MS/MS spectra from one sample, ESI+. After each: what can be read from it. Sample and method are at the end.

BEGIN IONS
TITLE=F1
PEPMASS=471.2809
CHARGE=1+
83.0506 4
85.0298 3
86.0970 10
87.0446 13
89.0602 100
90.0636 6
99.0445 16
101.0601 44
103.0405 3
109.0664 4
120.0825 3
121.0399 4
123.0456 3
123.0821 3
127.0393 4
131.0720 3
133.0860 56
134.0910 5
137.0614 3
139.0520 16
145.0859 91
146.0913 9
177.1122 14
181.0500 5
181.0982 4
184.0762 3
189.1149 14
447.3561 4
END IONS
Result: Best ion formula, uncertain: C21H43O11+. (p = 0.51). RT 148 s.
Fragment ions: 87.0446 C4H7O2+ | 89.0602 C4H9O2+ | 99.0445 C5H7O2+ | 101.0601 C5H9O2+ | 127.0393 C6H7O3+ | 133.0860 C6H13O3+ | 145.0859 C7H13O3+ | 177.1122 C8H17O4+ | 181.0500 C9H9O4+

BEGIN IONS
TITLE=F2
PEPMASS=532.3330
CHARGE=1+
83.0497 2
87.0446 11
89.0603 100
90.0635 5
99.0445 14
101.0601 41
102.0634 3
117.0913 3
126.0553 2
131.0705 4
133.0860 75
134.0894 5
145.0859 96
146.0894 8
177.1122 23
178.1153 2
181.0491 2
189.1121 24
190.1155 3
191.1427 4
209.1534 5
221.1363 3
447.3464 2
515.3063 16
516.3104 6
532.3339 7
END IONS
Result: Tentatively CCOC(=O)CCOCCOCCOCCOCCOCCOCCOCCOCCOCCO (C23H46O12, [M+NH4]+). Class: Carboxylic acids and derivatives. (p = 0.63). RT 152 s.
Structure candidates for C23H46O12 [M+NH4]+, most likely first: 0.63 CCOC(=O)CCOCCOCCOCCOCCOCCOCCOCCOCCOCCO | 0.06 OCCOCCOCCOCCOCCOCCOCCOCCOCCOCCOCC1CO1 | 0.31 something else
Fragment ions: 87.0446 C4H7O2+ | 89.0603 C4H9O2+ | 99.0445 C5H7O2+ | 101.0601 C5H9O2+ | 133.0860 C6H13O3+ | 145.0859 C7H13O3+ | 177.1122 C8H17O4+ | 189.1121 C9H17O4+ | 209.1534 C13H21O2+ | 515.3063 C23H47O12+ | 532.3339 C23H50NO12+ (precursor)

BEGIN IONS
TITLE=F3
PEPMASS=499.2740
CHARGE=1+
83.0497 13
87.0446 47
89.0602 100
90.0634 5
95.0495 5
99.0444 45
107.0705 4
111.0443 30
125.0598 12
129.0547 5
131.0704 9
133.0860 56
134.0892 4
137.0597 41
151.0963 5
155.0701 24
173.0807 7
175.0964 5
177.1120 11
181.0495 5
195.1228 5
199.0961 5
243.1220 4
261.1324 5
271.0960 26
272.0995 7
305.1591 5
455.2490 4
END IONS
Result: Ion C22H43O12+, likely [M+H]+ of C22H42O12; structure open. (p = 0.87). RT 134 s.
Structure candidates for C22H42O12 [M+H]+, most likely first: 0.41 OCCOCCOCCOCCOC1COC2C(OCCOCCOCCOCCO)COC12 | 0.09 O=C(CCCCC(=O)OCCOCCOCCOCCO)OCCOCCOCCOCCO | 0.50 something else
Fragment ions: 83.0497 C5H7O+ | 87.0446 C4H7O2+ | 89.0602 C4H9O2+ | 95.0495 C6H7O+ | 99.0444 C5H7O2+ | 107.0705 C4H11O3+ | 111.0443 C6H7O2+ | 125.0598 C7H9O2+ | 129.0547 C6H9O3+ | 131.0704 C6H11O3+ | 133.0860 C6H13O3+ | 137.0597 C8H9O2+ | 151.0963 C6H15O4+ | 155.0701 C8H11O3+ | 173.0807 C8H13O4+ | 175.0964 C8H15O4+ | 177.1120 C8H17O4+ | 181.0495 C9H9O4+ | 195.1228 C8H19O5+ | 199.0961 C10H15O4+ | 243.1220 C12H19O5+ | 261.1324 C12H21O6+ | 271.0960 C16H15O4+ | 305.1591 C14H25O7+ | 455.2490 C20H39O11+

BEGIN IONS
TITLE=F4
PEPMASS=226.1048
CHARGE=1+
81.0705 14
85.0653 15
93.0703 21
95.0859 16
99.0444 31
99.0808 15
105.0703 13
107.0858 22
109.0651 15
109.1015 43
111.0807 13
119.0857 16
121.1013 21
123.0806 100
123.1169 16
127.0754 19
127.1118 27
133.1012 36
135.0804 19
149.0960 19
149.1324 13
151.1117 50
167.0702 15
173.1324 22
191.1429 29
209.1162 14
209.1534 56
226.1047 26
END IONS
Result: Low-mass fragments fit 127.1118 C8H15O+, 127.0754 C7H11O2+, 111.0807 C7H11O+, 99.0808 C6H11O+, 99.0444 C5H7O2+, 95.0859 C7H11+, 85.0653 C5H9O+, 81.0705 C6H9+. RT 136 s.

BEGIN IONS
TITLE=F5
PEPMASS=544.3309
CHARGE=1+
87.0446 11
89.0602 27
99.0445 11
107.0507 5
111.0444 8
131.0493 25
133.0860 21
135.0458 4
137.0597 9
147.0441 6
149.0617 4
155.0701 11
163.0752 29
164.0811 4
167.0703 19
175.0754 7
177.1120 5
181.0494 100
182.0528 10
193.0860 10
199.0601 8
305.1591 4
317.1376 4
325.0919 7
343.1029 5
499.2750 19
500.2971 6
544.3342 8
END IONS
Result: Best ion formula, uncertain: C24H50NO12+. A better scan would help confirm this. (p = 0.72). RT 136 s.
Fragment ions: 87.0446 C4H7O2+ | 89.0602 C4H9O2+ | 99.0445 C5H7O2+ | 111.0444 C6H7O2+ | 131.0493 C9H7O+ | 133.0860 C6H13O3+ | 137.0597 C8H9O2+ | 147.0441 C9H7O2+ | 155.0701 C8H11O3+ | 163.0752 C10H11O2+ | 167.0703 C9H11O3+ | 175.0754 C11H11O2+ | 177.1120 C8H17O4+ | 181.0494 C9H9O4+ | 193.0860 C11H13O3+ | 199.0601 C9H11O5+ | 499.2750 C22H43O12+ | 544.3342 C24H50NO12+ (precursor)

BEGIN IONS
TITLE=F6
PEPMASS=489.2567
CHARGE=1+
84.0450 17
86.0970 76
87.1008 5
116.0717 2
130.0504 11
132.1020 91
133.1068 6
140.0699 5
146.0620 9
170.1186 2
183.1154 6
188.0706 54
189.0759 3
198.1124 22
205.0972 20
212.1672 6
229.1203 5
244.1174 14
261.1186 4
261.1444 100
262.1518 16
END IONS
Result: Formula candidates: C24H38N2NaO7+ 0.09. Low-mass fragments fit 132.1020 C6H14NO2+, 130.0504 C5H8NO3+, 86.0970 C5H12N+, 84.0450 C4H6NO+. Possible markers: 86.0970 (leucine or isoleucine immonium), 84.0450 (glutamate or glutamine fragment). RT 64 s.

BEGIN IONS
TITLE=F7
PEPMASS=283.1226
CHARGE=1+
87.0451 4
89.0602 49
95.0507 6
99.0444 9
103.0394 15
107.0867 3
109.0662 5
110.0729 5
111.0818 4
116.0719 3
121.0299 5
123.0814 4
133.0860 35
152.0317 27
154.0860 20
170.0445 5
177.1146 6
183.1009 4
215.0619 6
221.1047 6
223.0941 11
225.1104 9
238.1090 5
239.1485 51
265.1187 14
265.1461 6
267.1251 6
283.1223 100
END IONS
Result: Low-mass fragments fit 133.0860 C6H13O3+, 103.0394 C4H7O3+, 99.0444 C5H7O2+, 89.0602 C4H9O2+. Possible markers: 133.0860 (polyethylene glycol unit), 89.0602 (polyethylene glycol unit). RT 75 s.

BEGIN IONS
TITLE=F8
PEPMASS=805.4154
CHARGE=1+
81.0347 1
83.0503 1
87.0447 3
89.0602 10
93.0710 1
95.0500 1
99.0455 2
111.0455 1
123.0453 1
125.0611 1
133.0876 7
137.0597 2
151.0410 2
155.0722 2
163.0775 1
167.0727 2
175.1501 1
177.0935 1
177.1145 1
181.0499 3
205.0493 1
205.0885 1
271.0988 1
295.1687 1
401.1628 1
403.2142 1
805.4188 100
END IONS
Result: Low-mass fragments fit 95.0500 C6H7O+, 89.0602 C4H9O2+, 87.0447 C4H7O2+. Possible markers: 89.0602 (polyethylene glycol unit). RT 165 s.

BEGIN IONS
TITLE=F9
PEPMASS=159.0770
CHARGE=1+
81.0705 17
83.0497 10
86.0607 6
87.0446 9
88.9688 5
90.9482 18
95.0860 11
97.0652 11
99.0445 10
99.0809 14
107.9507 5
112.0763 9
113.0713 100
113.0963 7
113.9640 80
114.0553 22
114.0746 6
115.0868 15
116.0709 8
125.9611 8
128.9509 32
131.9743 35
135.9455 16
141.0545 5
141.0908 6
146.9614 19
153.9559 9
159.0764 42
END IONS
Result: Best ion formula, uncertain: C6H11N2O3+. RT 32 s.

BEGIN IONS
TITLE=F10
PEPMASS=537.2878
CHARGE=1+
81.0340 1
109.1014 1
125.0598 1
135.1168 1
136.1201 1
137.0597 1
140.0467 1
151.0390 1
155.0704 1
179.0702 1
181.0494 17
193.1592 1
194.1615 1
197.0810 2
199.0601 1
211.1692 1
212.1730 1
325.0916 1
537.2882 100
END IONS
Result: Tentatively CCOC(=O)CCOCCOCCOCCOCCOCCOCCOCCOCCOCCO (C23H46O12, [M+Na]+). Another ion of the same compound would help confirm this. (p = 0.59). RT 152 s.
Fragment ions: 109.1014 C8H13+ | 125.0598 C7H9O2+ | 135.1168 C10H15+ | 137.0597 C8H9O2+ | 151.0390 C8H7O3+ | 181.0494 C9H9O4+ | 197.0810 C10H13O4+ | 199.0601 C9H11O5+ | 211.1692 C13H23O2+ | 537.2882 C23H46NaO12+ (precursor)

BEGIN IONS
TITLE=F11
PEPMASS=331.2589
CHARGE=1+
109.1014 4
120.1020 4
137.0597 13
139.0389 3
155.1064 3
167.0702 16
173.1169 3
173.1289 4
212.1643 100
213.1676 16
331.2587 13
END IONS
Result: Formula candidates: C17H35N2O4+ 0.85. The first would be C17H34N2O4 as [M+H]+. If C17H35N2O4+: peaks explained: 212.1643 C12H22NO2+, 167.0702 C9H11O3+, 137.0597 C8H9O2+. RT 108 s.

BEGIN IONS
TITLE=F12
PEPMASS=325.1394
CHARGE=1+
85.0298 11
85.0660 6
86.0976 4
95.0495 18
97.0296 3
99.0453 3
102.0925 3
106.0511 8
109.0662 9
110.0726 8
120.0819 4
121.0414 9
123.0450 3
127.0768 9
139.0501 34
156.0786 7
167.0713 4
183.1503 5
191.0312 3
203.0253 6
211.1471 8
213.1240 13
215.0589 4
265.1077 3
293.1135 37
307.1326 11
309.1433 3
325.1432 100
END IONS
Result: Precursor loses CH4O to 293.1135. Low-mass fragments fit 139.0501 C6H7N2O2+, 95.0495 C6H7O+. RT 55 s.

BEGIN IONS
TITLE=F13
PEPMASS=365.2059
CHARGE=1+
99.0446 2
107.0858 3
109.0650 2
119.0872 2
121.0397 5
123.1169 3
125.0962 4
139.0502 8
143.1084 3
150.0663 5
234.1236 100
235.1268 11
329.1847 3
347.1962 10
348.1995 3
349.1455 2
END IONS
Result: Precursor loses H2O to 347.1962. Low-mass fragments fit 139.0502 C6H7N2O2+. RT 134 s.

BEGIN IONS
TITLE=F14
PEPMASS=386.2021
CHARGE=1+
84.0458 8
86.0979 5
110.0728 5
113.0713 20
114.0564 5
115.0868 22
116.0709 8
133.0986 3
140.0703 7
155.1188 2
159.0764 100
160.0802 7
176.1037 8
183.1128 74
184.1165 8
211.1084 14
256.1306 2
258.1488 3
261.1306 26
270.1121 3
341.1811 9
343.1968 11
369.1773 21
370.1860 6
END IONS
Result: Formula candidates: C16H28N5O6+ 0.09. Precursor loses HNCO to 343.1968. Low-mass fragments fit 159.0764 C6H11N2O3+, 116.0709 C5H10NO2+, 115.0868 C5H11N2O+, 113.0713 C5H9N2O+. RT 44 s.

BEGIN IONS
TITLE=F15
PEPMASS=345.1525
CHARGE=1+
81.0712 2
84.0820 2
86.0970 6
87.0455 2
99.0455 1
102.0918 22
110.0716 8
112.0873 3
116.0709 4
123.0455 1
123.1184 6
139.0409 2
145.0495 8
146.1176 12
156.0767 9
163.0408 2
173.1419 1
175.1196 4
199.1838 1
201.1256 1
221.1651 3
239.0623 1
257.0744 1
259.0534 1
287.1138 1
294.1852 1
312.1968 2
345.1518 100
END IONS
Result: Low-mass fragments fit 156.0767 C6H10N3O2+, 146.1176 C7H16NO2+, 116.0709 C5H10NO2+, 102.0918 C5H12NO+, 86.0970 C5H12N+. Possible markers: 86.0970 (leucine or isoleucine immonium). RT 92 s.

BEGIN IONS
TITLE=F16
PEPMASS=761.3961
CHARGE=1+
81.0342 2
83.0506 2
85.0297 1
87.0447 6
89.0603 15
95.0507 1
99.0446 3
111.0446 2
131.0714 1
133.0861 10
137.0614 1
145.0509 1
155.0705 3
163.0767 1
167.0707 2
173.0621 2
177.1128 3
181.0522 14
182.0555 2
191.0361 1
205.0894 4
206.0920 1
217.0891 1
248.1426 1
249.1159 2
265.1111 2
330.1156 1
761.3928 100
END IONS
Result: Low-mass fragments fit 155.0705 C8H11O3+, 133.0861 C6H13O3+, 111.0446 C6H7O2+, 99.0446 C5H7O2+, 89.0603 C4H9O2+, 87.0447 C4H7O2+, 81.0342 C5H5O+. Possible markers: 133.0861 (polyethylene glycol unit), 89.0603 (polyethylene glycol unit). RT 162 s.

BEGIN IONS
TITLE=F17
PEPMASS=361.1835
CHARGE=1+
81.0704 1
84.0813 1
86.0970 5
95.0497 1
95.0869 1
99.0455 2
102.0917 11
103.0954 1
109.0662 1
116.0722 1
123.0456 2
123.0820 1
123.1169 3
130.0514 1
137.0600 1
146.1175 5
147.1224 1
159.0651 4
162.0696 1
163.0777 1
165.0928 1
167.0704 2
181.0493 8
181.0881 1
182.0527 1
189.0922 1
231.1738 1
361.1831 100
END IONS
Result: Low-mass fragments fit 123.1169 C9H15+, 102.0917 C5H12NO+, 95.0497 C6H7O+, 86.0970 C5H12N+, 84.0813 C5H10N+, 81.0704 C6H9+. Possible markers: 86.0970 (leucine or isoleucine immonium). RT 124 s.

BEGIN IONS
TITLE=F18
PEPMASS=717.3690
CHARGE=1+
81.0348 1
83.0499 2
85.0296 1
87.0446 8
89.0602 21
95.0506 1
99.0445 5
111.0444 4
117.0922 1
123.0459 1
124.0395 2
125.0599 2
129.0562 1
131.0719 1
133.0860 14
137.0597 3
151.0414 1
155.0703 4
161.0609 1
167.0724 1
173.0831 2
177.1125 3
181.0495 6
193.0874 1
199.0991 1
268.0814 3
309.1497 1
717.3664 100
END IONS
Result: Low-mass fragments fit 133.0860 C6H13O3+, 125.0599 C7H9O2+, 124.0395 C6H6NO2+, 111.0444 C6H7O2+, 99.0445 C5H7O2+, 89.0602 C4H9O2+, 87.0446 C4H7O2+, 83.0499 C5H7O+. Possible markers: 133.0860 (polyethylene glycol unit), 89.0602 (polyethylene glycol unit). RT 159 s.

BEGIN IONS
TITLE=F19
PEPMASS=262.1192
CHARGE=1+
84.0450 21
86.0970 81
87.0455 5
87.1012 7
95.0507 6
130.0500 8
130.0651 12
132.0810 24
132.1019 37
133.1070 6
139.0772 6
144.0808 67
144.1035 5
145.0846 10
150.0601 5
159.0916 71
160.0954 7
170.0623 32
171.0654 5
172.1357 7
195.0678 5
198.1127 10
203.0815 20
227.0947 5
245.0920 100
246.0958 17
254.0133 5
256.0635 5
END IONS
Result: Likely Trp-gly, NC(Cc1c[nH]c2ccccc12)C(=O)NCC(=O)O or a close isomer (C13H15N3O3, [M+H]+). Class: Carboxylic acids and derivatives. (p = 0.76). RT 81 s.
Structure candidates for C13H15N3O3 [M+H]+, most likely first: 0.76 Trp-gly, NC(Cc1c[nH]c2ccccc12)C(=O)NCC(=O)O | 0.24 something else
Fragment ions: 84.0450 C4H6NO+ | 86.0970 C5H12N+ | 130.0500 C5H8NO3+ | 130.0651 C9H8N+ | 132.0810 C9H10N+ | 144.0808 C10H10N+ | 159.0916 C10H11N2+ | 203.0815 C11H11N2O2+ | 245.0920 C13H13N2O3+

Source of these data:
Listed for the study as a whole: Homo sapiens, environmental samples
MS platform: Orbitrap (Q-Exactive)
Study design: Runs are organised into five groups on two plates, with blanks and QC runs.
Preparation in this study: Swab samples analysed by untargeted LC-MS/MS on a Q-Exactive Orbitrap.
Run details: material: swab
MassIVE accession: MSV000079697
